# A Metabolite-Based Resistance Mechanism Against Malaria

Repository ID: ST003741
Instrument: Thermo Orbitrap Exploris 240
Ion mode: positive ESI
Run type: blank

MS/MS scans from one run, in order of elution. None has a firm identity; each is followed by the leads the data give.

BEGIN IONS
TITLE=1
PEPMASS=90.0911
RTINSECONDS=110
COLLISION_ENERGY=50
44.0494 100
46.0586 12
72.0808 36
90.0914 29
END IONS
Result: C4H12NO+; most likely C4H11NO as [M+H]+. No structure assigned. The spectrum may be mixed.
Fragment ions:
  90.0914 = C4H12NO+ precursor
  72.0808 = C4H10N+ loss of H2O
  44.0494 = C2H6N+ loss of C2H6O
Possible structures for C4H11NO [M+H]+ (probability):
  Dimethylethanolamine, CN(C)CCO (0.30)
  2-(ethylamino)ethanol, CCNCCO (0.05)
  something else (0.65)

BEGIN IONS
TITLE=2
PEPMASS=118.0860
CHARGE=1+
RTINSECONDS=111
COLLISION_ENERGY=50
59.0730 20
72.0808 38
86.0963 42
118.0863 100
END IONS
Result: The ion is C5H12NO2+. Likely class: Carboxylic acids and derivatives.
Fragment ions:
  118.0863 = C5H12NO2+ precursor
  72.0808 = C4H10N+ loss of CH2O2

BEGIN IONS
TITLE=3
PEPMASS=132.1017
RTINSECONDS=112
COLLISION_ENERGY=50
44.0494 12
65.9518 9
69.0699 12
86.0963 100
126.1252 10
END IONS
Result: C6H14NO2+; most likely C6H13NO2 as [M+H]+. No structure assigned. Likely class: Carboxylic acids and derivatives.
Fragment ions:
  86.0963 = C5H12N+ loss of CH2O2
  69.0699 = C5H9+ loss of CH5NO2
  44.0494 = C2H6N+ loss of C4H8O2
Possible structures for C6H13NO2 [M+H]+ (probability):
  Isoleucine, CCC(C)C(N)C(=O)O (0.26)
  Leucine, CC(C)CC(N)C(=O)O (0.08)
  something else (0.66)

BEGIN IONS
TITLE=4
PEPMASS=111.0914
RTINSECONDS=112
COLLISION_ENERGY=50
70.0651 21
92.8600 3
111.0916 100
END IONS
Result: The ion is C6H11N2+. A better scan would help confirm this.
Fragment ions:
  111.0916 = C6H11N2+ precursor
  70.0651 = C4H8N+ loss of C2H3N

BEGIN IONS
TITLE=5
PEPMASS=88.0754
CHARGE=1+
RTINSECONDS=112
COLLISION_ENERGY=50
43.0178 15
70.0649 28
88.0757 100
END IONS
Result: C4H10NO+; most likely C4H9NO as [M+H]+. No structure assigned.
Fragment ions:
  88.0757 = C4H10NO+ precursor
  70.0649 = C4H8N+ loss of H2O
  43.0178 = C2H3O+ loss of C2H7N
Possible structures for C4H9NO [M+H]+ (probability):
  Dimethylacetamide, CC(=O)N(C)C (0.12)
  3-aminobutan-2-one, CC(=O)C(C)N (0.07)
  pyrrolidin-3-ol, OC1CCNC1 (0.04)
  2-(1-Aziridinyl)ethanol, OCCN1CC1 (0.03)
  something else (0.74)

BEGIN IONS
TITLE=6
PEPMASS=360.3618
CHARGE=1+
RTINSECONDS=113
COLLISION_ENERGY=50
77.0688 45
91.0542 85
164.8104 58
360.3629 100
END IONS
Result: Tentative composition C25H46N+.

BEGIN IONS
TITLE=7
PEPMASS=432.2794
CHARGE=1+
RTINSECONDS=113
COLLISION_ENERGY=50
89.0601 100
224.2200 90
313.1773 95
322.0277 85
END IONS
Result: Tentative composition C18H42NO10+. A better scan would help confirm this. Some main peaks are unassigned, so the spectrum may be mixed.

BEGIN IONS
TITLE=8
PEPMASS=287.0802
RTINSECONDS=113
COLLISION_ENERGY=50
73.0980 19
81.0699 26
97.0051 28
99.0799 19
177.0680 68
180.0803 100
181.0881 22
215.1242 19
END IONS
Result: Tentative composition C9H21O6P2+. Some main peaks are unassigned, so the spectrum may be mixed.

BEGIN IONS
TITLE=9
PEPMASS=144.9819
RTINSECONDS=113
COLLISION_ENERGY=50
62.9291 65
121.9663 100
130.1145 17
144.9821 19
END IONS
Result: Likely inorganic or metal-containing ion. A better scan would help confirm this.

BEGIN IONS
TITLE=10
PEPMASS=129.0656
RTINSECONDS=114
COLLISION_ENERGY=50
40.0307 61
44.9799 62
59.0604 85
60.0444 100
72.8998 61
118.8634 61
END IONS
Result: Tentative composition C5H9N2O2+.
Fragment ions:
  60.0444 = C2H6NO+ loss of C3H3NO
  59.0604 = C2H7N2+ loss of C3H2O2

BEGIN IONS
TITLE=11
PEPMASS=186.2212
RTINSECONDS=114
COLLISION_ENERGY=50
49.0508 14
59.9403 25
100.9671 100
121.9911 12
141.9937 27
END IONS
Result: Tentative composition C12H28N+. Some main peaks are unassigned, so the spectrum may be mixed. The spectrum may be mixed.

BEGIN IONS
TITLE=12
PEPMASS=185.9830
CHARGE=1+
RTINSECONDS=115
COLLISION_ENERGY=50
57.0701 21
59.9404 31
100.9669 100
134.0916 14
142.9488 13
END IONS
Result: Likely inorganic or metal-containing ion. A better scan would help confirm this.

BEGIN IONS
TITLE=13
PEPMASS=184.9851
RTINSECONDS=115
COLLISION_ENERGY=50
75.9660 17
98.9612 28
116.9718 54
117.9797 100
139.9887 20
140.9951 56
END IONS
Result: Likely inorganic or metal-containing ion.

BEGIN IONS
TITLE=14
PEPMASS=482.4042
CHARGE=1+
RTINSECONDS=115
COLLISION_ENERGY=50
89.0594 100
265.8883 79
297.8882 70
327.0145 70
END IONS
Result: The ion is C25H56NO7+. A better scan would help confirm this. Some main peaks are unassigned, so the spectrum may be mixed.

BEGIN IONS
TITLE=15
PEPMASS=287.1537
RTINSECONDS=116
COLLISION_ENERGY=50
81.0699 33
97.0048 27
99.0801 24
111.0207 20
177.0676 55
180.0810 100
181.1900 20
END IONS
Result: No confident match or formula. The spectrum may be mixed.

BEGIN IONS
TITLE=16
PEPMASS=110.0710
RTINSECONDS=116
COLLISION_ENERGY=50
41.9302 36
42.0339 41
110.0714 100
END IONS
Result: C5H8N3+; most likely C5H7N3 as [M+H]+. No structure assigned. A better scan would help confirm this.
Fragment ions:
  110.0714 = C5H8N3+ precursor
  42.0339 = C2H4N+ loss of C3H4N2
Possible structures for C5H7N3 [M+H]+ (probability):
  2,3-dihydro-1H-imidazo[1,2-b]pyrazole, c1cc2n(n1)CCN2 (0.29)
  something else (0.71)

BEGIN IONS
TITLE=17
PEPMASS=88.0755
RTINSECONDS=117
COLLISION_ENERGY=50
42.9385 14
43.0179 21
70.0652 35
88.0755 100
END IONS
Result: C4H10NO+; most likely C4H9NO as [M+H]+. No structure assigned.
Fragment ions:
  88.0755 = C4H10NO+ precursor
  70.0652 = C4H8N+ loss of H2O
  43.0179 = C2H3O+ loss of C2H7N
Possible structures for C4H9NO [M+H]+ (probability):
  2-(1-Aziridinyl)ethanol, OCCN1CC1 (0.13)
  3-aminobut-3-en-2-ol, C=C(N)C(C)O (0.05)
  (1-methylaziridin-2-yl)methanol, CN1CC1CO (0.04)
  something else (0.78)

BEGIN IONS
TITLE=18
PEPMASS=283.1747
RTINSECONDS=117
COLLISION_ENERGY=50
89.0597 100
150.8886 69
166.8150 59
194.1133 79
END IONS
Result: Tentative composition C12H27O7+.

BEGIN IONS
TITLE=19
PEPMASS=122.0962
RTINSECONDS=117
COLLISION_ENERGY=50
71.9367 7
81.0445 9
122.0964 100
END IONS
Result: The ion is C8H12N+. A better scan would help confirm this.

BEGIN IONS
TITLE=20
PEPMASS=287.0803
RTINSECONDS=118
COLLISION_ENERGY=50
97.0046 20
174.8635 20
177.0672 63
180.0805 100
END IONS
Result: Tentative composition C9H21O6P2+. A better scan would help confirm this. Some main peaks are unassigned, so the spectrum may be mixed.

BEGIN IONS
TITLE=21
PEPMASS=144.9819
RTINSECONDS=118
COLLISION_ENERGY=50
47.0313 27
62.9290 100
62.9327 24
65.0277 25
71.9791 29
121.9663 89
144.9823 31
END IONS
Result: Likely inorganic or metal-containing ion.

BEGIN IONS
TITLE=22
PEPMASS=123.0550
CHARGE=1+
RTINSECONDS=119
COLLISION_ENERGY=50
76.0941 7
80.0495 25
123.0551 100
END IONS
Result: C6H7N2O+; most likely C6H6N2O as [M+H]+. No structure assigned. A better scan would help confirm this.
Fragment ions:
  123.0551 = C6H7N2O+ precursor
  80.0495 = C5H6N+ loss of HNCO
Possible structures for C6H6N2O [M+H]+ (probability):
  Nicotinamide, NC(=O)c1cccnc1 (0.45)
  Isonicotinamide, NC(=O)c1ccncc1 (0.09)
  something else (0.46)

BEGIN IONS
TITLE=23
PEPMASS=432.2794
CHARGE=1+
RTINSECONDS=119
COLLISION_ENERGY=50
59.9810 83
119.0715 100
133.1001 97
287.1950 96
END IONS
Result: Tentative composition C18H42NO10+. A better scan would help confirm this.

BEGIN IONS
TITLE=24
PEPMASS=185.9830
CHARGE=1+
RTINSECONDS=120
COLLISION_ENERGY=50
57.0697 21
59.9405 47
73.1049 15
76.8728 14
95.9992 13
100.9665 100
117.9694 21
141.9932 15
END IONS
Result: Likely inorganic or metal-containing ion.

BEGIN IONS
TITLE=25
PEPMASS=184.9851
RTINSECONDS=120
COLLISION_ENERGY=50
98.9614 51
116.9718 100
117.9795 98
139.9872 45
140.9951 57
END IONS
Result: Likely inorganic or metal-containing ion.

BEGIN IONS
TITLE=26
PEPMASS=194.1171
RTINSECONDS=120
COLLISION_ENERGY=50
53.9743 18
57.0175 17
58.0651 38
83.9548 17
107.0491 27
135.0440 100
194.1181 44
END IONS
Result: Mass differences fit C3H9N to 135.0440.

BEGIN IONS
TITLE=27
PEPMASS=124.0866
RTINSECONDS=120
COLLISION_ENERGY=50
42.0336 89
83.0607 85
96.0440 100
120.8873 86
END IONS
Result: Tentative composition C6H10N3+.

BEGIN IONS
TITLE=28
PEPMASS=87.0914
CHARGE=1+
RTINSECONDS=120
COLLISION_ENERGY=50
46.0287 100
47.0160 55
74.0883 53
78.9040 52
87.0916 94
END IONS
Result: The ion is C4H11N2+. A better scan would help confirm this. Some main peaks are unassigned, so the spectrum may be mixed.

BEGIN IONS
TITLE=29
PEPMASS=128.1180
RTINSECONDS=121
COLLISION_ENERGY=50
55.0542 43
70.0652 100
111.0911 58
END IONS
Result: C6H14N3+; most likely C6H13N3 as [M+H]+. No structure assigned.
Fragment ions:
  111.0911 = C6H11N2+ loss of NH3
  70.0652 = C4H8N+ loss of C2H6N2
  55.0542 = C4H7+ loss of C2H7N3
